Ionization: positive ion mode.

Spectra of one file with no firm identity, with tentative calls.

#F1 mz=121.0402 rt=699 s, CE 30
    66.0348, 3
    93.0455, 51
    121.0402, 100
Mass differences fit CO to 93.0455. Ranked ion formulas (unconfirmed): C6H5N2O+ 0.76. Under C6H5N2O+: main product ions: 93.0455 C5H5N2+, 66.0348 C4H4N+. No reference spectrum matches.

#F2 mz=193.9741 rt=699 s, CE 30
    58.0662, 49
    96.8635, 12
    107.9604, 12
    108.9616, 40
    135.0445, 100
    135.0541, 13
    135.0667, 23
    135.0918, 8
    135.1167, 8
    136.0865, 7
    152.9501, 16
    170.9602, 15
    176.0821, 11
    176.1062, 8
No confident formula. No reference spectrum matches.

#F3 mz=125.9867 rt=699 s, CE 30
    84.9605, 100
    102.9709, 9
Probably not a sample metabolite as such: calcium adduct ion, CaC3H4NO2+. Confidence 0.65.

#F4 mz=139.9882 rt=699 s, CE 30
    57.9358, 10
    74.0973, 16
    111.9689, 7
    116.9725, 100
Reads as inorganic or metal-containing ion. Confidence 0.80.

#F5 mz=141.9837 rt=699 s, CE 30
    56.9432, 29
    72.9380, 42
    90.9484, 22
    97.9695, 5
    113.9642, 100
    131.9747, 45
Reads as inorganic or metal-containing ion. Confidence 0.80.

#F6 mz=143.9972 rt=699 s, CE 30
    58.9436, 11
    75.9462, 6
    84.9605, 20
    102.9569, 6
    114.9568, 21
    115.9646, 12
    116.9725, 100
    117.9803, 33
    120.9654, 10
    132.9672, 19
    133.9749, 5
Reads as inorganic or metal-containing ion. Confidence 0.80.

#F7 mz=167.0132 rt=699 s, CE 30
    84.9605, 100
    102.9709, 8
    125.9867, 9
Reads as inorganic or metal-containing ion. Confidence 0.80.

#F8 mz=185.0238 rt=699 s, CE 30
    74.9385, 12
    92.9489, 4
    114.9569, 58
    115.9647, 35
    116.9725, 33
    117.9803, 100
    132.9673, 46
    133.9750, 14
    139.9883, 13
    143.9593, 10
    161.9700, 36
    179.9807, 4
Reads as inorganic or metal-containing ion. Confidence 0.80.

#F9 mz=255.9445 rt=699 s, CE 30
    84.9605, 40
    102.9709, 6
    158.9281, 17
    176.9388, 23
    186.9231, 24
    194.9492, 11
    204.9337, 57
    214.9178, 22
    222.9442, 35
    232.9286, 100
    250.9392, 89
Reads as inorganic or metal-containing ion. Confidence 0.80.

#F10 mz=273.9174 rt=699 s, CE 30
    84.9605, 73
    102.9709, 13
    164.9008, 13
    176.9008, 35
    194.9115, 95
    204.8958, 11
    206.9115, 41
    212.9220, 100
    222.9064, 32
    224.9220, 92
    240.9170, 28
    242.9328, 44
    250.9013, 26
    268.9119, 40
Reads as inorganic or metal-containing ion. Confidence 0.80.

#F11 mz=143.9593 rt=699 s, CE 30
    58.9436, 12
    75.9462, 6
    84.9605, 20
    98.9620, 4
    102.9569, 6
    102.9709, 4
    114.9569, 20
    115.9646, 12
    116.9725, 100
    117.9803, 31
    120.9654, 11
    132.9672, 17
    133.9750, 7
Reads as inorganic or metal-containing ion. Confidence 0.80.

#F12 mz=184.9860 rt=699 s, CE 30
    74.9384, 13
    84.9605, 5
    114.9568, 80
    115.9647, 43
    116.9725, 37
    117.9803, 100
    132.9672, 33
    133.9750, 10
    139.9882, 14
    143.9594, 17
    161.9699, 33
Reads as inorganic or metal-containing ion. Confidence 0.80.

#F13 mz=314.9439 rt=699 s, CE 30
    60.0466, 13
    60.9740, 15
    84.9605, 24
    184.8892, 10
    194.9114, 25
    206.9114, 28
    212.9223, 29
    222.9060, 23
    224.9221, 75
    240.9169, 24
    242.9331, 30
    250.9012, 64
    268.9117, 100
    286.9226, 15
Reads as inorganic or metal-containing ion. Confidence 0.80.

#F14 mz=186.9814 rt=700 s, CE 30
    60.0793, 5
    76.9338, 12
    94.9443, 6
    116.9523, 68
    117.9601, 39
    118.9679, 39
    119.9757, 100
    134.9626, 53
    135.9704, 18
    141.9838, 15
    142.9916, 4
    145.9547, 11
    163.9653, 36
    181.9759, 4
Reads as inorganic or metal-containing ion. Confidence 0.80.

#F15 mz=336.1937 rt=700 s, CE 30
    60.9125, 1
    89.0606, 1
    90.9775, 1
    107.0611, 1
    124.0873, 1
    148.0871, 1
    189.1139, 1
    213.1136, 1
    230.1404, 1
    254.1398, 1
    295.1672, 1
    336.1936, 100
Ion formula probably C18H22N7+. Confidence 0.88.
Peak formulas, by exact mass: m/z 107.0611 C6H7N2+; m/z 124.0873 C6H10N3+; m/z 148.0871 C8H10N3+; m/z 189.1139 C10H13N4+; m/z 213.1136 C12H13N4+; m/z 230.1404 C12H16N5+; m/z 295.1672 C16H19N6+ (loss of C2H3N); m/z 336.1936 C18H22N7+ precursor

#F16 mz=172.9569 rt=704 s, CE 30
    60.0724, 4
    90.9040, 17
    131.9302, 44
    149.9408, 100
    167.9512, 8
Reads as inorganic or metal-containing ion. Confidence 0.80.

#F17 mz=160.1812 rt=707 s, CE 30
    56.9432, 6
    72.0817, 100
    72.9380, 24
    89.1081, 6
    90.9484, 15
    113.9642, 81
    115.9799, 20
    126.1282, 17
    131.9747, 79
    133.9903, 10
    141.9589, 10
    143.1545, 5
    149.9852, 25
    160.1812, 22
Ion formula probably C8H22N3+. The call may need more than this one scan. Some main peaks are unassigned, so the spectrum may be mixed.

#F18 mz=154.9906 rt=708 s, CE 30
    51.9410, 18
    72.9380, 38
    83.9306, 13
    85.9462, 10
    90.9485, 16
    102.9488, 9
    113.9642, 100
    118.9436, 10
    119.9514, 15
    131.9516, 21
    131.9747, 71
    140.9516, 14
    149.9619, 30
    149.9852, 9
Reads as inorganic or metal-containing ion. Confidence 0.80.

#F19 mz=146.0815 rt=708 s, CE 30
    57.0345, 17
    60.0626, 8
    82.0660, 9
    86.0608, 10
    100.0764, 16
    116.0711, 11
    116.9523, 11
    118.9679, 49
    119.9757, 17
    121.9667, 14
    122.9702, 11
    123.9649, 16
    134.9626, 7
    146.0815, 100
C6H12NO3+; most likely C6H11NO3 as [M+H]+. No structure assigned.

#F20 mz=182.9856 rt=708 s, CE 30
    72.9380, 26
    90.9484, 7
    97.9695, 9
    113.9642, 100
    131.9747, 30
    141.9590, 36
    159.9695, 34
Reads as inorganic or metal-containing ion. Confidence 0.80.

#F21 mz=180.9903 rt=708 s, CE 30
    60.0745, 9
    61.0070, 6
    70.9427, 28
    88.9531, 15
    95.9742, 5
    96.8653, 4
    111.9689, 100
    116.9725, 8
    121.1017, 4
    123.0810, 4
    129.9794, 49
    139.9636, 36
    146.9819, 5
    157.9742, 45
Reads as inorganic or metal-containing ion. Confidence 0.80.

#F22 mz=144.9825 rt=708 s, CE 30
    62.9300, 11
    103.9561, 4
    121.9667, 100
Reads as inorganic or metal-containing ion. Confidence 0.80.

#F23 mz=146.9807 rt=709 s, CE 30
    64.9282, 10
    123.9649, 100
Probably not a sample metabolite as such: magnesium adduct ion, MgC2H4N2O2Cl+. Confidence 0.69.

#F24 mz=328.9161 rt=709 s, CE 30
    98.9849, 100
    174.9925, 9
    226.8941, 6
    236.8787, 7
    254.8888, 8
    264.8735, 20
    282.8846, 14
Reads as inorganic or metal-containing ion. Confidence 0.80.

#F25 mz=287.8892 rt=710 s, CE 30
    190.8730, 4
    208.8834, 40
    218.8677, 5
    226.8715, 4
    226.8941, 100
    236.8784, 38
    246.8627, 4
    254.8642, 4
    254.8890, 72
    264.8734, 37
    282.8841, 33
Reads as inorganic or metal-containing ion. Confidence 0.80.

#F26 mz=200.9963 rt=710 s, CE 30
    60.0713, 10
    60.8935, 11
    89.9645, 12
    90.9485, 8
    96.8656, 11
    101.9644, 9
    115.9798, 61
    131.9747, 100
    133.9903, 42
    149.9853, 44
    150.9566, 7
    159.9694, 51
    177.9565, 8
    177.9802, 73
Reads as inorganic or metal-containing ion. Confidence 0.80.

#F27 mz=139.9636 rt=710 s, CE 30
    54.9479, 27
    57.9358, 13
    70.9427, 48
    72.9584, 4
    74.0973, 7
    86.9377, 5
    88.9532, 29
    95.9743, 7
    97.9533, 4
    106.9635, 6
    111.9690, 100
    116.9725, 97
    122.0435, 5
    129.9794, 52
Reads as inorganic or metal-containing ion. Confidence 0.80.

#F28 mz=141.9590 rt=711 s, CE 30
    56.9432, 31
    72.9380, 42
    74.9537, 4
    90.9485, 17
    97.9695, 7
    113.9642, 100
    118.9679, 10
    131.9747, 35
Reads as inorganic or metal-containing ion. Confidence 0.80.

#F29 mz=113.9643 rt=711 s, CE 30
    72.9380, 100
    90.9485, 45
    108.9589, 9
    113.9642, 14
Probably not a sample metabolite as such: iron adduct ion, FeC2H4NO+. Confidence 0.97.
